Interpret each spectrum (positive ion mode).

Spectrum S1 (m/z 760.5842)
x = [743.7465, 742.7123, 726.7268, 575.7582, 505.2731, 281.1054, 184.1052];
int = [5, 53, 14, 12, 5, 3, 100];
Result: Tentative composition C42H83NO8P+. Some main peaks are unassigned, so the spectrum may be mixed. RT = 1967 s

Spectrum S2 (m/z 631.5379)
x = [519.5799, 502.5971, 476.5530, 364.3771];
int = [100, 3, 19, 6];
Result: Reads as inorganic or metal-containing ion. Confidence 0.80. RT = 1968 s

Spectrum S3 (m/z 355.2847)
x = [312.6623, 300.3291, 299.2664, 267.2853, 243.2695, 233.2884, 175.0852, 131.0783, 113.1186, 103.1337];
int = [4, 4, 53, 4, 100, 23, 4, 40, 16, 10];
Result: Tentative composition C21H39O4+. A better scan would help confirm this. Some main peaks are unassigned, so the spectrum may be mixed. RT = 1969 s

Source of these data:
Sample origin: Homo sapiens
Instrument: LTQ Orbitrap Velos
Treatment: icMERS-CoV infection
Time: 36 h
Method: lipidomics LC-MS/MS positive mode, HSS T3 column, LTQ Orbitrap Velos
Material: primary human airway epithelial cells
Dataset: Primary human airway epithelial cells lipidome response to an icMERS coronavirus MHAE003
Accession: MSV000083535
